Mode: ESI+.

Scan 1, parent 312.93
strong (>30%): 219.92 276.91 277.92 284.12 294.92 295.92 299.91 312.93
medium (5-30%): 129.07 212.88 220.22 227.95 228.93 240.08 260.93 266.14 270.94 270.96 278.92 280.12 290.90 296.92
Likely inorganic or metal-containing ion. Eluted at 4.4 min.

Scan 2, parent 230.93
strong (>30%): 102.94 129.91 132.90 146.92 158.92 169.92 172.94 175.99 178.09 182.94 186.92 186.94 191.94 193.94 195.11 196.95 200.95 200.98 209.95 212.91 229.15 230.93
Likely inorganic or metal-containing ion. Eluted at 4.4 min.

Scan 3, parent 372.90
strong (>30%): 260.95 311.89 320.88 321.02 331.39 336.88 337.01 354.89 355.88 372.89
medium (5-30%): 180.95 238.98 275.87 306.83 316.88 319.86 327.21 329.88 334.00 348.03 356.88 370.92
Likely inorganic or metal-containing ion. Eluted at 4.6 min.

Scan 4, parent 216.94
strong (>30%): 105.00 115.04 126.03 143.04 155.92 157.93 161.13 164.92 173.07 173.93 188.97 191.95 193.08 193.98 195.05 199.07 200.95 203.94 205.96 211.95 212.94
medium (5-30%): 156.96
Likely inorganic or metal-containing ion. Eluted at 4.6 min.

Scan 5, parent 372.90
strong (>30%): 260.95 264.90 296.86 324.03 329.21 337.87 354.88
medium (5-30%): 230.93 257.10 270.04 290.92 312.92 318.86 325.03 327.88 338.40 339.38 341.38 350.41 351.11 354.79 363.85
Likely inorganic or metal-containing ion. Eluted at 4.6 min.

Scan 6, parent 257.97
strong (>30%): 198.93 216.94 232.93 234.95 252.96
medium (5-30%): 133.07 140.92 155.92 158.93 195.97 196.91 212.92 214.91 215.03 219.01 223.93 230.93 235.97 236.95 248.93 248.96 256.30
Likely inorganic or metal-containing ion. Eluted at 4.6 min.

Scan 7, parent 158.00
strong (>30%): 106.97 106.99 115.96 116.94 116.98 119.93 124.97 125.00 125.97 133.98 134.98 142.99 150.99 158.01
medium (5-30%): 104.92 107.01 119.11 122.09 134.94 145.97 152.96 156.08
Likely inorganic or metal-containing ion. Eluted at 4.7 min.

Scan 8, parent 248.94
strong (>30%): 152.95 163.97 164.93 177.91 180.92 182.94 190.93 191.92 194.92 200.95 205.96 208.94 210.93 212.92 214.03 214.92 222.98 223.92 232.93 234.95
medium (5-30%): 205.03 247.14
Likely inorganic or metal-containing ion. Eluted at 4.7 min.

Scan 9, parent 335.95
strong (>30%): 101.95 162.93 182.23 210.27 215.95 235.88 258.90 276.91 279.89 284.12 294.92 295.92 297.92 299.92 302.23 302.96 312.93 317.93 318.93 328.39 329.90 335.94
Likely inorganic or metal-containing ion. Eluted at 4.9 min.

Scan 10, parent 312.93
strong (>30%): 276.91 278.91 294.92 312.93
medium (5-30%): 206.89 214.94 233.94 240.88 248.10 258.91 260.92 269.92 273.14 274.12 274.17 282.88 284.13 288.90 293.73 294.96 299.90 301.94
Likely inorganic or metal-containing ion. Eluted at 4.9 min.

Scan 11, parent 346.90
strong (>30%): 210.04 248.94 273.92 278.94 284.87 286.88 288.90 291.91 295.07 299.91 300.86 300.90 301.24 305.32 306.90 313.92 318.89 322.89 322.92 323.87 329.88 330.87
Likely inorganic or metal-containing ion. Eluted at 5.0 min.

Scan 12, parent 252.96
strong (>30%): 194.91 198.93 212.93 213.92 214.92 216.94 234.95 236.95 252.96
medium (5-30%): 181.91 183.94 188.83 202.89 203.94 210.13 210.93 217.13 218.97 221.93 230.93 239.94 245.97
Likely inorganic or metal-containing ion. Eluted at 5.0 min.

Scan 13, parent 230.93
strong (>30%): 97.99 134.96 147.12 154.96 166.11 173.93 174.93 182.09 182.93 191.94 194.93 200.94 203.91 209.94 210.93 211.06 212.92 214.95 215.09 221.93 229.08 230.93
Likely inorganic or metal-containing ion. Eluted at 5.0 min.

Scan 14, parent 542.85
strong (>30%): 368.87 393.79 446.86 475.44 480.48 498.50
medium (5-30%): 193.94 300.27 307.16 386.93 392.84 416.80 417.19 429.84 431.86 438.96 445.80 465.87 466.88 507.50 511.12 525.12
Likely inorganic or metal-containing ion. Eluted at 5.0 min.

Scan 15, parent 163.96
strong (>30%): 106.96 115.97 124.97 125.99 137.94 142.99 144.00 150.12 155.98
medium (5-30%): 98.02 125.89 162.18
Likely inorganic or metal-containing ion. Eluted at 5.2 min.

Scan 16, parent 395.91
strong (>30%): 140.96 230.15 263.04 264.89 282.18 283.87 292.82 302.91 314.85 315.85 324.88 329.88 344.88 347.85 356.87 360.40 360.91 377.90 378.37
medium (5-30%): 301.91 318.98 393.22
Likely inorganic or metal-containing ion. Eluted at 5.3 min.

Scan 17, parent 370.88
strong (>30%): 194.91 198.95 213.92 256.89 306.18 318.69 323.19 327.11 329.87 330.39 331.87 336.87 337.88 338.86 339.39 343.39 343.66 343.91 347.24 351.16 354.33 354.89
Likely inorganic or metal-containing ion. Eluted at 5.4 min.

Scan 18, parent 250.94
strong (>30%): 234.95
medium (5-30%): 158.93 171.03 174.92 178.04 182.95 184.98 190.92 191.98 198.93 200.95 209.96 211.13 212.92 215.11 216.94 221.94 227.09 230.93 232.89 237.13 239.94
Likely inorganic or metal-containing ion. Eluted at 5.4 min.

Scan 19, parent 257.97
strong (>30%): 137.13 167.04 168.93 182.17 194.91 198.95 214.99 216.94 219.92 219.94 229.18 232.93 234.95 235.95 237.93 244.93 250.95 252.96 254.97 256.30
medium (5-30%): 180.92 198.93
Likely inorganic or metal-containing ion. Eluted at 5.6 min.

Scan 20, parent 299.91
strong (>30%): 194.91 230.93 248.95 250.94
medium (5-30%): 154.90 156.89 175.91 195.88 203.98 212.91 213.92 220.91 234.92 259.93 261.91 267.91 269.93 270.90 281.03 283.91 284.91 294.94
Likely inorganic or metal-containing ion. Eluted at 5.6 min.

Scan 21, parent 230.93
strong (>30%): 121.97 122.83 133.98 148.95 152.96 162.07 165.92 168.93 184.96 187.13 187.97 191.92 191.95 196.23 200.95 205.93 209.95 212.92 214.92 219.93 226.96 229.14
Likely inorganic or metal-containing ion. Eluted at 5.6 min.

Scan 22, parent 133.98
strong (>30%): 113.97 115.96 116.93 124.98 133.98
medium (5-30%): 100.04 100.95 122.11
Likely inorganic or metal-containing ion. Eluted at 5.7 min.

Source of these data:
Species named by the depositors: Montastraea annularis
Instrument: maXis
Sample metadata: method: maXis
Project: M annularis microbial community isolates
Repository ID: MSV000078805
